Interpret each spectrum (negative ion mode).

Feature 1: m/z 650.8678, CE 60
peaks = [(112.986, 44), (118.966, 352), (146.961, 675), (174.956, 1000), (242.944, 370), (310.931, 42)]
Likely inorganic or metal-containing ion. Estimated probability 0.80. RT = 11.5 min

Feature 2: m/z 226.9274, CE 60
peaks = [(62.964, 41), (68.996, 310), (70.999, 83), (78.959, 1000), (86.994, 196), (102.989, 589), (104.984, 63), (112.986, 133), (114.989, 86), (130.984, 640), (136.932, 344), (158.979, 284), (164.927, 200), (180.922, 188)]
Likely inorganic or metal-containing ion. Estimated probability 0.80. The spectrum may be mixed. RT = 11.5 min

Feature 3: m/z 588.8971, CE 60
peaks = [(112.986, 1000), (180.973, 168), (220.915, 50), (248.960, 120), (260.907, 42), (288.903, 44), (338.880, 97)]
Likely inorganic or metal-containing ion. Estimated probability 0.80. RT = 11.6 min

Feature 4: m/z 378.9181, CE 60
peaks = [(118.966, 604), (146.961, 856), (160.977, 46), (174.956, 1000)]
Likely inorganic or metal-containing ion. Estimated probability 0.80. RT = 11.6 min

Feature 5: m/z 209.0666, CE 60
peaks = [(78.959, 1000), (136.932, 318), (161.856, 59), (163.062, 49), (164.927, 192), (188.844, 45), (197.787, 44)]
Tentative composition C7H13O7-. Much of the strong signal is not assigned to this ion. RT = 11.7 min

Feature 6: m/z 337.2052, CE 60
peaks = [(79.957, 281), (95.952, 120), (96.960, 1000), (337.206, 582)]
[M-H]- of C16H34O5S; probably 2-tetradecoxyethyl hydrogen sulfate, CCCCCCCCCCCCCCOCCOS(=O)(=O)O or a near isomer. Likely class: Organic sulfuric acids and derivatives. Estimated probability 0.79. RT = 11.7 min.
Chance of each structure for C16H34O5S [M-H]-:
  2-tetradecoxyethyl hydrogen sulfate, CCCCCCCCCCCCCCOCCOS(=O)(=O)O: 79%
  not listed: 21%
Peaks:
  96.960 HO4S-
  337.206 C16H33O5S- (precursor)

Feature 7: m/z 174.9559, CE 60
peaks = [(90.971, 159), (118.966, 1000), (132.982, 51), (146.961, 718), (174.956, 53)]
Reads as calcium adduct ion (CaC3H3O6-). Estimated probability 0.89. RT = 11.7 min

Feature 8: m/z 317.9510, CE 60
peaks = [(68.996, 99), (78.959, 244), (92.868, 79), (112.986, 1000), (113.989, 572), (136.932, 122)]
Likely inorganic or metal-containing ion. Estimated probability 0.80. RT = 11.8 min

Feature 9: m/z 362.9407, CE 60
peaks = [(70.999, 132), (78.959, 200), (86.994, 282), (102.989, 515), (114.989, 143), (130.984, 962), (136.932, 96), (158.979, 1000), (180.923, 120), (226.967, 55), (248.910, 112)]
Likely inorganic or metal-containing ion. Estimated probability 0.80. RT = 11.8 min

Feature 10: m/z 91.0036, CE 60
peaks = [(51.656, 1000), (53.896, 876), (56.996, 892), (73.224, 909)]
Tentative composition C2H3O4-. A better scan would help confirm this. RT = 11.8 min

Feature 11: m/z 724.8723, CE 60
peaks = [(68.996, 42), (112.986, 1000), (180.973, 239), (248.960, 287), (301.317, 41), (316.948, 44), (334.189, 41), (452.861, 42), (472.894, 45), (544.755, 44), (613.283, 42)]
Reads as salt cluster ion (C11H7O18F6Na8-). Estimated probability 0.87. RT = 11.8 min

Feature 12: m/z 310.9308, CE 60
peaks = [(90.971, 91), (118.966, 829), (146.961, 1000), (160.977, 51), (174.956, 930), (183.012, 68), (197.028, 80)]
Likely inorganic or metal-containing ion. Estimated probability 0.80. RT = 11.8 min

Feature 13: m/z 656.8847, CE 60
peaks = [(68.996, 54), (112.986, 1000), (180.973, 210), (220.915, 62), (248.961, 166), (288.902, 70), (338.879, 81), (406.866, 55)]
Likely inorganic or metal-containing ion. Estimated probability 0.80. RT = 11.9 min

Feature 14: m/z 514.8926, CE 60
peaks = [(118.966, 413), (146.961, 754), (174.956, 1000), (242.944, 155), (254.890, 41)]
Likely inorganic or metal-containing ion. Estimated probability 0.80. RT = 11.9 min

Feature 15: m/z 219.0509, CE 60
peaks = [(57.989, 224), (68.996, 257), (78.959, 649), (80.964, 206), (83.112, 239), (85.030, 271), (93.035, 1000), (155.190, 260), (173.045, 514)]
Tentative composition C8H11O7-. Much of the strong signal is not assigned to this ion. RT = 11.9 min

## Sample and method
Organism or sample type: Quercus ilex
MS platform: Thermo Q Exactive Orbitrap
Run details: treatment: combined stress (P. cinnamomi inoculation plus drought); material: leaf; method: negative mode; time: day 12; chromatography: Reversed phase; ACQUITY UPLC BEH C18 (100 x 2.1mm,1.7um)
Data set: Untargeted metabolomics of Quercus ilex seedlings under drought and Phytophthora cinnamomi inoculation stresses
